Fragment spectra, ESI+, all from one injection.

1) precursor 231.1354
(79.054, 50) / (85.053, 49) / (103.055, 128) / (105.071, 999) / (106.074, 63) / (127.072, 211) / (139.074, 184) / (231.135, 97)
C11H15N6+; most likely C11H14N6 as [M+H]+. No structure assigned. Class: Benzene and substituted derivatives. Estimated probability 0.79. Retention 213 s.
Structure candidates for C11H14N6 [M+H]+, most likely first: 2-N-[(2-methylphenyl)methyl]-1,3,5-triazine-2,4,6-triamine, Cc1ccccc1CNc1nc(N)nc(N)n1 (0.50); 2-N-[(4-methylphenyl)methyl]-1,3,5-triazine-2,4,6-triamine, Cc1ccc(CNc2nc(N)nc(N)n2)cc1 (0.04); other (0.46)

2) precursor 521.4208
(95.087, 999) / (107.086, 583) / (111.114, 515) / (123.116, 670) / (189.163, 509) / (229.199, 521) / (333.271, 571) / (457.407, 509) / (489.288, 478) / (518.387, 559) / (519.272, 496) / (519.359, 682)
Tentative composition C32H57O5+. Some main peaks are unassigned, so the spectrum may be mixed. Retention 527 s.

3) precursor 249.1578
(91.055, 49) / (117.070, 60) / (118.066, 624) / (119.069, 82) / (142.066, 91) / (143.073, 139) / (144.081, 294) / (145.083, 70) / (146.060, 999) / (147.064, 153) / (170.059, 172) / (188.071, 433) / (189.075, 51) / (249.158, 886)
Ion formula C12H22N2NaO2+; adduct and structure open. Another ion of the same compound would help confirm this. Retention 90 s.

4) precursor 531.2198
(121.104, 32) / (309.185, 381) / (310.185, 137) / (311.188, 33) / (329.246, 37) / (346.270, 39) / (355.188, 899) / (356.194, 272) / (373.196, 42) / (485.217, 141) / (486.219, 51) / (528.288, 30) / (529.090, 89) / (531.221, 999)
C26H36NaO10+; most likely C26H36O10 as [M+Na]+. No structure assigned. Estimated probability 0.89. Retention 359 s.

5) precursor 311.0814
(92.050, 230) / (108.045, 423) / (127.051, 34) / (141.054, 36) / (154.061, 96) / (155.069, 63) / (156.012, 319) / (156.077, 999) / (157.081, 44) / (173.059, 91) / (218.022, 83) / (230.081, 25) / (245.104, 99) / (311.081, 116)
[M+H]+ of C12H14N4O4S, probably Sulfadimethoxine, COc1cc(NS(=O)(=O)c2ccc(N)cc2)nc(OC)n1. Class: Benzene and substituted derivatives. Estimated probability 0.79. Retention 265 s.
Structure candidates for C12H14N4O4S [M+H]+, most likely first: Sulfadimethoxine, COc1cc(NS(=O)(=O)c2ccc(N)cc2)nc(OC)n1 (0.79); sulphamoprine, COc1cc(OC)nc(NS(=O)(=O)c2ccc(N)cc2)n1 (0.09); Sulfadoxine, COc1ncnc(NS(=O)(=O)c2ccc(N)cc2)c1OC (0.05); other (0.07)

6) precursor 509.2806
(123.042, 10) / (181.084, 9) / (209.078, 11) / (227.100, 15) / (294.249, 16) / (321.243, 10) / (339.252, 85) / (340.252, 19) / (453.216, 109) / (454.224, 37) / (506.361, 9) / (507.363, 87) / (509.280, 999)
Ion formula C29H43NaO4P+; adduct and structure open. Another ion of the same compound would help confirm this. Retention 491 s.

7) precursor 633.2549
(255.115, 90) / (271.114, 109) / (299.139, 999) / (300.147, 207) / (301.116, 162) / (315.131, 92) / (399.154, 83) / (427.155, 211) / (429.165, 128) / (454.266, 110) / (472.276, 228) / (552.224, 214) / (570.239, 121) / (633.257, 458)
Tentative composition C33H37N4O9+. This spectrum alone may not be enough to confirm it. Estimated probability 0.58. Retention 337 s.

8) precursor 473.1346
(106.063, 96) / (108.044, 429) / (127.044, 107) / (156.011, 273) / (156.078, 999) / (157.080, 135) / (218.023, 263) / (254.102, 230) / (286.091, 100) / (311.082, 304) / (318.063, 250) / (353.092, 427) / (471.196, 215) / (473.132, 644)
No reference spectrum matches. No formula scored well. Losses from the precursor: C6H10O5 to 311.082. Retention 223 s.

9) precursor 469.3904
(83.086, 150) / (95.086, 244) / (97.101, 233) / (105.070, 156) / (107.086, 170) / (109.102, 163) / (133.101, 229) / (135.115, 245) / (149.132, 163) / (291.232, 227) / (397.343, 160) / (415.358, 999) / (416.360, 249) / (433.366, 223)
Tentative composition C28H53O5+. This scan alone may not settle the call. Estimated probability 0.65. Retention 533 s.

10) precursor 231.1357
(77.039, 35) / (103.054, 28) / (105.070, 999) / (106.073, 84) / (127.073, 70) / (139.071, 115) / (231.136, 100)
[M+H]+ of C11H14N6; best candidate, uncertain: 2-N-[(2-methylphenyl)methyl]-1,3,5-triazine-2,4,6-triamine, Cc1ccccc1CNc1nc(N)nc(N)n1. Class: Benzene and substituted derivatives. Estimated probability 0.51. Retention 206 s.
Structure candidates for C11H14N6 [M+H]+, most likely first: 2-N-[(2-methylphenyl)methyl]-1,3,5-triazine-2,4,6-triamine, Cc1ccccc1CNc1nc(N)nc(N)n1 (0.51); 2-N-[(4-methylphenyl)methyl]-1,3,5-triazine-2,4,6-triamine, Cc1ccc(CNc2nc(N)nc(N)n2)cc1 (0.04); other (0.45)

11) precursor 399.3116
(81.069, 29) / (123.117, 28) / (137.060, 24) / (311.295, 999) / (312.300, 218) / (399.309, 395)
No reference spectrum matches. Tentative formulas, best first: C23H43O5+, score 0.50. Retention 497 s.

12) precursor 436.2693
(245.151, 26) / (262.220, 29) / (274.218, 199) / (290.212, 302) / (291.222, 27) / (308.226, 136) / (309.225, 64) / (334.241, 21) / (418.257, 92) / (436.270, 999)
C24H38NO6+; most likely C24H37NO6 as [M+H]+. No structure assigned. This scan alone may not settle the call. Estimated probability 0.71. Retention 291 s.

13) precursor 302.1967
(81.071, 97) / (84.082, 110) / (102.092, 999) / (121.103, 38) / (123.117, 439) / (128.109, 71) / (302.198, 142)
[M+H]+ of C15H27NO5; best candidate, uncertain: CC1(C)CC(OC(=O)CCC(=O)O)CC(C)(C)N1CCO. Estimated probability 0.65. Retention 53 s.
Structure candidates for C15H27NO5 [M+H]+, most likely first: CC1(C)CC(OC(=O)CCC(=O)O)CC(C)(C)N1CCO (0.65); CC1(C)CC(O)CC(C)(C)N1CCOC(=O)CCC(=O)O (0.05); CCON1C(C)(C)CC(OC(=O)CCC(=O)O)CC1(C)C (0.04); CC(O)N1C(C)(C)CC(OC(=O)CCC(=O)O)CC1(C)C (0.03); other (0.23)

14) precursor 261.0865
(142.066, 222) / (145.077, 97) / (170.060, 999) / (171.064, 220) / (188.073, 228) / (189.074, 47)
[M+H]+ of C13H12N2O4; best candidate, uncertain: O=C(O)C1Cc2c([nH]c3ccccc23)C(C(=O)O)N1. Estimated probability 0.59. Retention 112 s.
Structure candidates for C13H12N2O4 [M+H]+, most likely first: O=C(O)C1Cc2c([nH]c3ccccc23)C(C(=O)O)N1 (0.59); other (0.41)

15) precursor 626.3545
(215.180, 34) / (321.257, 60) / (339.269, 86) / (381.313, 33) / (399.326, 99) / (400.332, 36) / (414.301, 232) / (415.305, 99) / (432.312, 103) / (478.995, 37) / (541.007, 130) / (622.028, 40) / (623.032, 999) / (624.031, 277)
C32H52NO11+; most likely C32H51NO11 as [M+H]+. No structure assigned. Some main peaks are unassigned, so the spectrum may be mixed. Retention 318 s.

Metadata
Organism: Homo sapiens
Instrument: maXis
Preparation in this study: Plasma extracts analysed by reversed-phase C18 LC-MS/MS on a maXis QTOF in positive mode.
Material: blood plasma
Method: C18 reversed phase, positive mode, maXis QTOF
Dataset: ONR - Human-Plasma - QTOF
Keywords: human, plasma
